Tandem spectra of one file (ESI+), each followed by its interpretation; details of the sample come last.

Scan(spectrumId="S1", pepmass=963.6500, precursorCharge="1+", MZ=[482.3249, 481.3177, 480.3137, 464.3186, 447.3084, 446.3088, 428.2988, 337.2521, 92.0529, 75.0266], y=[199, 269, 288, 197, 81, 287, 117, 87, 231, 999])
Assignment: Ion C54H95N2O8S2+, likely [2M+H]+ of C27H47NO4S; structure open. This ion alone may not settle the call. Confidence 0.74. RT = 4.1 min.
Fragment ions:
  92.0529 = C3H10NS+
  75.0266 = C3H7S+

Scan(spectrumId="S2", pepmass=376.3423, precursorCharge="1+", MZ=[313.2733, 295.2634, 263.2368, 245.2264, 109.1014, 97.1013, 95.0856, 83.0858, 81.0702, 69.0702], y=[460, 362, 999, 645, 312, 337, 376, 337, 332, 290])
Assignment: Ion C21H46NO4+, likely [M+NH4]+ of C21H42O4; structure open. Class: Fatty Acyls. Confidence 0.96. RT = 5.2 min.
Fragment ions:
  313.2733 = C19H37O3+ (loss of C2H9NO)
  295.2634 = C19H35O2+ (loss of C2H11NO2)
  263.2368 = C18H31O+
  245.2264 = C18H29+
  109.1014 = C8H13+
  97.1013 = C7H13+
  95.0856 = C7H11+
  83.0858 = C6H11+
  81.0702 = C6H9+
  69.0702 = C5H9+
Chance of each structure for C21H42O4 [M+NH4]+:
  methyl 9,10-dimethoxyoctadecanoate, CCCCCCCCC(OC)C(CCCCCCCC(=O)OC)OC (0.06)
  CCCCCCC(CCC(CCCCCCCC(=O)OC)OC)OC (in silico) (0.05)
  not listed (0.89)

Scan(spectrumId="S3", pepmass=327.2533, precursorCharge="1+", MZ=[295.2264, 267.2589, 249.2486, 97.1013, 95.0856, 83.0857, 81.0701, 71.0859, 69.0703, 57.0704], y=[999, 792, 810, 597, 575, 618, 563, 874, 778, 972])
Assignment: Best ion formula, uncertain: C19H35O4+. Confidence 0.83. RT = 5.4 min.
Fragment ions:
  295.2264 = C18H31O3+ (loss of CH4O)
  97.1013 = C7H13+
  95.0856 = C7H11+
  83.0857 = C6H11+
  81.0701 = C6H9+
  71.0859 = C5H11+
  69.0703 = C5H9+
  57.0704 = C4H9+

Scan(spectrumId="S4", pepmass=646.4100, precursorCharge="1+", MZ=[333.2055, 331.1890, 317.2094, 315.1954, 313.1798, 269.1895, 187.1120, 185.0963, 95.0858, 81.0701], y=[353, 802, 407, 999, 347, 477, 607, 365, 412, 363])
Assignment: Best ion formula, uncertain: C40H56NO6+. This ion alone may not settle the call. Confidence 0.88. RT = 5.1 min.
Fragment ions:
  333.2055 = C20H29O4+
  331.1890 = C20H27O4+
  317.2094 = C20H29O3+
  315.1954 = C20H27O3+
  313.1798 = C20H25O3+
  269.1895 = C19H25O+
  187.1120 = C13H15O+
  185.0963 = C13H13O+
  95.0858 = C7H11+
  81.0701 = C6H9+

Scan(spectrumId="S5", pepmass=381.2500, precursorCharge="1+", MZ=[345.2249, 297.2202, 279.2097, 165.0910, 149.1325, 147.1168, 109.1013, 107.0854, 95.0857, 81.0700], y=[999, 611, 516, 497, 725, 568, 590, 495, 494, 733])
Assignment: Fragments with one fitting formula: 149.1325 C11H17+, 147.1168 C11H15+, 109.1013 C8H13+, 107.0854 C8H11+, 95.0857 C7H11+, 81.0700 C6H9+. Candidate ion formulas, none certain: C18H37O8+ (81% of fragment height). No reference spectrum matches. RT = 4.8 min

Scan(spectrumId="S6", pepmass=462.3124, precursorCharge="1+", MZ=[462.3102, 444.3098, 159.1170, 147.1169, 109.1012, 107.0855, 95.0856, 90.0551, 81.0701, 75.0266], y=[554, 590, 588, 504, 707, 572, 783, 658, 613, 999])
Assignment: Fragments with one fitting formula: 159.1170 C12H15+, 147.1169 C11H15+, 109.1012 C8H13+, 107.0855 C8H11+, 95.0856 C7H11+, 90.0551 C3H8NO2+, 81.0701 C6H9+. No confident formula. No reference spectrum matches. RT = 4.2 min

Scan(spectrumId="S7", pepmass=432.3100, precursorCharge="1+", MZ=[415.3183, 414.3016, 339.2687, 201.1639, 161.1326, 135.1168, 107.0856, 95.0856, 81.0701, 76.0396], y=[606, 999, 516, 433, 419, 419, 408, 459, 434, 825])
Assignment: Likely Glycoursodeoxycholic acid, CC(CCC(=O)NCC(=O)O)C1CCC2C3C(O)CC4CC(O)CCC4(C)C3CCC12C or a close isomer (C26H43NO5, [M+H-H2O]+). Confidence 0.88. RT = 4.4 min.
Fragment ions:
  414.3016 = C26H40NO3+ (loss of H2O)
  339.2687 = C24H35O+ (loss of C2H7NO3)
  201.1639 = C15H21+
  161.1326 = C12H17+
  135.1168 = C10H15+
  107.0856 = C8H11+
  95.0856 = C7H11+
  81.0701 = C6H9+
  76.0396 = C2H6NO2+
Chance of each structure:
  Glycoursodeoxycholic acid, CC(CCC(=O)NCC(=O)O)C1CCC2C3C(O)CC4CC(O)CCC4(C)C3CCC12C as [M+H-H2O]+ (0.35)
  CC(CCC(=O)NCC(=O)O)C1CCC2C3CC=C4CC(O)CCC4(C)C3CCC12C as [M+H]+ (0.09)
  glycodeoxycholic acid, CC(CCC(=O)NCC(=O)O)C1CCC2C3CCC4CC(O)CCC4(C)C3CC(O)C12C as [M+H-H2O]+ (0.08)
  Glycohyodeoxycholic acid, CC(CCC(=O)NCC(=O)O)C1CCC2C3CC(O)C4CC(O)CCC4(C)C3CCC12C as [M+H-H2O]+ (0.05)
  not listed (0.43)

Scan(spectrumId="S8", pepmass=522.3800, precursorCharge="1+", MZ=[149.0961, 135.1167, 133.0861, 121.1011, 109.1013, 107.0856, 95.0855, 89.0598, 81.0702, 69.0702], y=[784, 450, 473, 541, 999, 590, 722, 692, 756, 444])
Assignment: Best ion formula, uncertain: C30H52NO6+. Confidence 0.84. RT = 5.3 min.
Fragment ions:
  149.0961 = C10H13O+
  135.1167 = C10H15+
  121.1011 = C9H13+
  109.1013 = C8H13+
  107.0856 = C8H11+
  95.0855 = C7H11+
  81.0702 = C6H9+
  69.0702 = C5H9+

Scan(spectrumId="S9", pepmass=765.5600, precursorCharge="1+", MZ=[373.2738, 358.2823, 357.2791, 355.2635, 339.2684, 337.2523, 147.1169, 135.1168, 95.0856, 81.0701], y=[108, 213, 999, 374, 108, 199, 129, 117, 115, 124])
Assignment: Best ion formula, uncertain: C48H77O7+. This scan alone may not settle the call. Confidence 0.79. RT = 4.6 min.
Fragment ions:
  373.2738 = C24H37O3+
  357.2791 = C24H37O2+
  355.2635 = C24H35O2+
  339.2684 = C24H35O+
  337.2523 = C24H33O+
  147.1169 = C11H15+
  135.1168 = C10H15+
  95.0856 = C7H11+
  81.0701 = C6H9+

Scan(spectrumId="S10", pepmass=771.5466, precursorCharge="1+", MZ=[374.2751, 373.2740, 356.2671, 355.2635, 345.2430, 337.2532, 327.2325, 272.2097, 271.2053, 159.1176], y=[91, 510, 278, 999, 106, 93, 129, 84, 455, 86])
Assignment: Fragments with one fitting formula: 159.1176 C12H15+. No confident formula. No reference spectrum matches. RT = 4.1 min

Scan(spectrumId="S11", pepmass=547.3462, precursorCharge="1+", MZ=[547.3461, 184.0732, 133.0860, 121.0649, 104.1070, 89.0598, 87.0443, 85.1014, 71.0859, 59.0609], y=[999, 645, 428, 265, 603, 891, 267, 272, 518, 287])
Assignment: Fragments with one fitting formula: 104.1070 C5H14NO+, 89.0598 C4H9O2+, 87.0443 C4H7O2+, 85.1014 C6H13+, 71.0859 C5H11+, 59.0609 C2H7N2+. Often a marker: 104.1070 (choline), 89.0598 (polyethylene glycol unit); isomers are possible. No confident formula. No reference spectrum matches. RT = 5.3 min

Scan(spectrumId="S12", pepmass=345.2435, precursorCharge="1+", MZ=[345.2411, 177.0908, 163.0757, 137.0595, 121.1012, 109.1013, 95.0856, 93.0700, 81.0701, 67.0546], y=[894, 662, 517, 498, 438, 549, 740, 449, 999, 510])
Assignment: Best ion formula, uncertain: C22H33O3+. Confidence 0.53. RT = 5.3 min.
Fragment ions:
  345.2411 = C22H33O3+ (precursor)
  177.0908 = C11H13O2+
  163.0757 = C10H11O2+
  137.0595 = C8H9O2+
  121.1012 = C9H13+
  109.1013 = C8H13+
  95.0856 = C7H11+
  93.0700 = C7H9+
  81.0701 = C6H9+
  67.0546 = C5H7+

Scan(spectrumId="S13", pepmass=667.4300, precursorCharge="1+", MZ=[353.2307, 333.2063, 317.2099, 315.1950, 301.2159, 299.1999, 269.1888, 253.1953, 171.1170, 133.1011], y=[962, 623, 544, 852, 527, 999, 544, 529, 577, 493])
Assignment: Fragments with one fitting formula: 171.1170 C13H15+, 133.1011 C10H13+. No confident formula. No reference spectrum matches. RT = 5.2 min

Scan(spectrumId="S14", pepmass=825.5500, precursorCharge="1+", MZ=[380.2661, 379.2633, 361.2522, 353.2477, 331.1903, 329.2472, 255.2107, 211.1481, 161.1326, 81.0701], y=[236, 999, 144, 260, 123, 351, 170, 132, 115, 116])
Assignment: Fragments with one fitting formula: 161.1326 C12H17+, 81.0701 C6H9+. No confident formula. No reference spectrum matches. RT = 4.0 min

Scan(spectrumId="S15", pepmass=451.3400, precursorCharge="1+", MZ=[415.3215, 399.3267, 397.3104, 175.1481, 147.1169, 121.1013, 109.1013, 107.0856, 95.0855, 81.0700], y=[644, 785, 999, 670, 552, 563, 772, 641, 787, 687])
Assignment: Best ion formula, uncertain: C27H47O5+. This scan alone may not settle the call. Confidence 0.84. RT = 5.0 min.
Fragment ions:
  415.3215 = C27H43O3+ (loss of 2 H2O)
  397.3104 = C27H41O2+ (loss of 3 H2O)
  175.1481 = C13H19+
  147.1169 = C11H15+
  121.1013 = C9H13+
  109.1013 = C8H13+
  107.0856 = C8H11+
  95.0855 = C7H11+
  81.0700 = C6H9+

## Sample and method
Species: Rattus norvegicus
Mass spectrometer: Q Exactive
Material: feces
Title: ONR RatStudy
MassIVE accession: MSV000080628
